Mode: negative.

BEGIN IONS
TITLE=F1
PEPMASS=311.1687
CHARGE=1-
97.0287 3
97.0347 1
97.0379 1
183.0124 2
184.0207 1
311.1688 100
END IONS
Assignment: [M-H]- of C17H28O3S; a weak lead is 4-undecan-3-ylbenzenesulfonic acid, CCCCCCCCC(CC)c1ccc(S(=O)(=O)O)cc1 or something close to it. Confidence 0.51. Eluted at 15.2 min. CE 30.
Ranked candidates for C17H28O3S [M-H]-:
4-undecan-3-ylbenzenesulfonic acid, CCCCCCCCC(CC)c1ccc(S(=O)(=O)O)cc1 6%
4-undecan-2-ylbenzenesulfonic acid, CCCCCCCCCC(C)c1ccc(S(=O)(=O)O)cc1 6%
C11-LAS, CCCCCCC(CCCC)c1ccc(S(=O)(=O)O)cc1 3%
none of these 85%
Fragment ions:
97.0287 = C5H5O2-
183.0124 = C8H7O3S-
184.0207 = C8H8O3S-•
311.1688 = C17H27O3S- precursor

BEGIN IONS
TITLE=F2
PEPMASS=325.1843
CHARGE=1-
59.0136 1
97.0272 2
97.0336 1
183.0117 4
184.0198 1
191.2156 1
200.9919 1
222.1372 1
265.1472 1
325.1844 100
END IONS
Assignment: Composition C18H29O3S-; not identified further. This scan alone may not settle the call. Eluted at 15.3 min. CE 30.

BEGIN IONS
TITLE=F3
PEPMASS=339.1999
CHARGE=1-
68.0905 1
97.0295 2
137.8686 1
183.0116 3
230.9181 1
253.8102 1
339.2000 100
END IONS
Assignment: Candidate ion formulas, none certain: C19H31O3S-, score 0.38. Eluted at 15.2 min. CE 30.

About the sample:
Organism or sample type: Mus musculus
Mass spectrometer: Thermo Q Exactive Plus Orbitrap
Study design: Mouse N2A cells lacking Piezo1 were transfected with an empty tdTomato vector (mock), TMEM120A or TMEM120B. Lipid profiles were compared to test whether TMEM120A changes cellular lipid content, which could explain its inhibition of PIEZO2 channels.
Run details: time: 48 hours after transfection; material: Neuro2A cells; method: negative ionization, reversed phase lipidomics; strain: N2A Piezo1 knockout cell line; chromatography: Reversed phase; Agilent InfinityLab Poroshell 120 EC-C18 (100 x 3mm,2.7um)
Data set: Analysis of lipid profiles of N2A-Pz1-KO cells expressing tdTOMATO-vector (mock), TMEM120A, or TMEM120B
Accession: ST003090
